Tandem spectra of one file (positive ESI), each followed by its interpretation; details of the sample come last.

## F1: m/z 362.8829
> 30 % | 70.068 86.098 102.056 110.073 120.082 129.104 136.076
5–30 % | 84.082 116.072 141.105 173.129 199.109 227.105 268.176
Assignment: Small ions: 129.104 C6H13N2O+, 120.082 C8H10N+, 116.072 C5H10NO2+, 102.056 C4H8NO2+, 86.098 C5H12N+, 84.082 C5H10N+. Commonly read as 120.082 (phenylalanine immonium), 86.098 (leucine or isoleucine immonium), 84.082 (lysine or pipecolate immonium), though other structures fit. It comes off at 3.2 min.

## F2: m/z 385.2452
> 30 % | 86.099 98.061 [C5H8NO+] 126.056 [C6H8NO2+] 129.103 [C6H13N2O+] 236.141 [C12H18N3O2+ (C6H15NO3 lost)]
5–30 % | 70.068 84.082 [C5H10N+] 110.071 [C5H8N3+] 155.080 183.079 185.073 [C11H9N2O+] 250.153 254.151 [C12H20N3O3+ (C6H13NO2 lost)] 272.160
Assignment: Tentative composition C18H33N4O5+. Estimated probability 0.85. It comes off at 3.2 min.

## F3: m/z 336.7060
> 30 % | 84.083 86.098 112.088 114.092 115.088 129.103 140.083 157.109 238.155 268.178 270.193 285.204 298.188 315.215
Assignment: Small ions: 129.103 C6H13N2O+, 115.088 C5H11N2O+, 114.092 C6H12NO+, 112.088 C5H10N3+. It comes off at 3.2 min.

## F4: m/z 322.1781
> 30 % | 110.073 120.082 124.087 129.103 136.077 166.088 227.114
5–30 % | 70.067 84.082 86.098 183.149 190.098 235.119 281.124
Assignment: Small ions: 166.088 C9H12NO2+, 136.077 C8H10NO+, 120.082 C8H10N+, 84.082 C5H10N+. Commonly read as 136.077 (tyrosine immonium), 120.082 (phenylalanine immonium), 84.082 (lysine or pipecolate immonium), though other structures fit. It comes off at 3.2 min.

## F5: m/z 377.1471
> 30 % | 129.104 243.088 377.144
5–30 % | 70.067 84.082 [C5H10N+] 110.072 [C5H8N3+] 120.080 136.074 141.104 [C7H13N2O+] 156.078 [C6H10N3O2+] 172.090 [C12H12O+•] 200.084 [C11H10N3O+ (C6H11NO5 lost)] 216.079 [C11H10N3O2+ (C6H11NO4 lost)] 244.093
Assignment: Tentatively Riboflavin, Cc1cc2nc3c(=O)[nH]c(=O)nc-3n(CC(O)C(O)C(O)CO)c2cc1C (C17H20N4O6, [M+H]+). Class: Pteridines and derivatives. Estimated probability 0.58. It comes off at 3.3 min.
Structure candidates for C17H20N4O6 [M+H]+, most likely first: Riboflavin, Cc1cc2nc3c(=O)[nH]c(=O)nc-3n(CC(O)C(O)C(O)CO)c2cc1C (58%); Cc1cc2nc3[nH]c(=O)n(CC(O)C(O)C(O)CO)c(=O)c3nc2cc1C (9%); Cc1cc2nc(-c3nnco3)c(=O)n(CC(O)C(O)C(O)CO)c2cc1C (8%); Cc1cccc2c1nc1c(=O)n(C)c(=O)nc-1n2CC(O)C(O)C(O)CO (6%); not listed (19%)

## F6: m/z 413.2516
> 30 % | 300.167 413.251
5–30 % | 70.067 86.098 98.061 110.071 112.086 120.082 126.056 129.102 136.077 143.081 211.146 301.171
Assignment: Small ions: 126.056 C6H8NO2+, 120.082 C8H10N+, 110.071 C5H8N3+, 98.061 C5H8NO+, 86.098 C5H12N+. It comes off at 3.3 min.

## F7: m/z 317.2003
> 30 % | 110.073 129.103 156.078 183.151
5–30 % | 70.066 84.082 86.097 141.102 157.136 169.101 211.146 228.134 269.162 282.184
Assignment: Small ions: 156.078 C6H10N3O2+, 129.103 C6H13N2O+, 86.097 C5H12N+, 70.066 C4H8N+. Commonly read as 86.097 (leucine or isoleucine immonium), though other structures fit. It comes off at 3.3 min.

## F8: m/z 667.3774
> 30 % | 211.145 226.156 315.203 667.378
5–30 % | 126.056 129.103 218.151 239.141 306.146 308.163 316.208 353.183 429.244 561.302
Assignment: Unassigned. It comes off at 3.3 min.

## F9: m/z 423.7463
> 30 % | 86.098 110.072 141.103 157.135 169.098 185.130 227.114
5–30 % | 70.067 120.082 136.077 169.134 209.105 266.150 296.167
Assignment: Small ions: 157.135 C8H17N2O+, 136.077 C8H10NO+, 120.082 C8H10N+, 86.098 C5H12N+. Commonly read as 136.077 (tyrosine immonium), 86.098 (leucine or isoleucine immonium), though other structures fit. It comes off at 3.3 min.

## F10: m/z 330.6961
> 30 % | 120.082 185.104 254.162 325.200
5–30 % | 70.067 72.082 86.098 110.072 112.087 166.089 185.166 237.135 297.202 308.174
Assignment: Small ions: 120.082 C8H10N+, 112.087 C5H10N3+, 86.098 C5H12N+. Commonly read as 120.082 (phenylalanine immonium), 86.098 (leucine or isoleucine immonium), though other structures fit. It comes off at 3.3 min.

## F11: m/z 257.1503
> 30 % | 98.061 [C5H8NO+ (C7H13NO3 lost)]
5–30 % | 70.068 84.082 [C5H10N+ (C7H11NO4 lost)] 110.073 126.057 142.051 [C6H8NO3+ (C6H13NO lost)]
≤ 5 % | 99.066 129.102
Assignment: Tentative composition C12H21N2O4+. The call may need more than this one scan. Estimated probability 0.56. It comes off at 3.4 min.
Structure candidates for C12H20N2O4 [M+H]+, most likely first: 5-amino-2-(hept-2-enoylamino)-5-oxopentanoic acid, CCCCC=CC(=O)NC(CCC(N)=O)C(=O)O (in silico) (6%); N(2)-[(2E)-3-methylhex-2-enoyl]-glutamine, CCCC(C)=CC(=O)NC(CCC(N)=O)C(=O)O (4%); not listed (90%)

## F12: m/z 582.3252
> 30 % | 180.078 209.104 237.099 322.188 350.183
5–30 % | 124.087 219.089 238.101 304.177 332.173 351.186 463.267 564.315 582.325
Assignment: Small ions: 124.087 C6H10N3+. It comes off at 3.4 min.

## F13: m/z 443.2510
> 30 % | 86.098 [C5H12N+] 136.076 [C6H8N4+•] 183.113 [C9H15N2O2+]
5–30 % | 87.101 110.072 [C5H8N3+] 120.067 [C4H10NO3+] 129.104 [C6H13N2O+] 130.052 144.081 [C10H10N+] 184.117 211.109 [C10H15N2O3+] 215.139 227.116 [C9H15N4O3+] 233.151 [C10H21N2O4+]
Assignment: Tentative composition C20H35N4O7+. Estimated probability 0.78. It comes off at 3.4 min.

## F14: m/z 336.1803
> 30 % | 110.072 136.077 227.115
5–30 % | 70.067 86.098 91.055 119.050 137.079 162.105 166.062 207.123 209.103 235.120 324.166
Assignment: Small ions: 136.077 C8H10NO+, 110.072 C5H8N3+, 91.055 C7H7+, 86.098 C5H12N+. Commonly read as 136.077 (tyrosine immonium), 110.072 (histidine immonium), 91.055 (benzyl or tropylium), though other structures fit. It comes off at 3.4 min.

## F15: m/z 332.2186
> 30 % | 86.098 [C5H12N+] 173.129 [C8H17N2O2+ (C7H13NO3 lost)]
5–30 % | 84.082 [C5H10N+] 110.072 [C5H8N3+] 120.081 [C8H10N+] 128.108 [C7H14NO+] 129.103 [C6H13N2O+] 136.076 [C8H10NO+ (C7H20N2O4 lost)] 174.133
≤ 5 % | 91.055 [C7H7+] 227.113
Assignment: Tentatively Ser-Ile-Leu, CCC(C)C(NC(=O)C(N)CO)C(=O)NC(CC(C)C)C(=O)O or a related isomer (C15H29N3O5, [M+H]+). Class: Carboxylic acids and derivatives. Estimated probability 0.51. It comes off at 3.4 min.
Structure candidates for C15H29N3O5 [M+H]+, most likely first: Ser-Ile-Ile, CCC(C)C(NC(=O)C(NC(=O)C(N)CO)C(C)CC)C(=O)O (16%); Ser-Ile-Leu, CCC(C)C(NC(=O)C(N)CO)C(=O)NC(CC(C)C)C(=O)O (10%); Ser-Leu-Leu, CC(C)CC(NC(=O)C(CC(C)C)NC(=O)C(N)CO)C(=O)O (4%); Ser-Leu-Ile, CCC(C)C(NC(=O)C(CC(C)C)NC(=O)C(N)CO)C(=O)O (4%); not listed (66%)

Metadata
Source given for the study: food metagenome
MS platform: maXis
Material: black ant
Extract: ethanol-water (19:1)
Method: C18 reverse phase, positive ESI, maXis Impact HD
Study: GFOP - Food - Italy - Italy plate2
Repository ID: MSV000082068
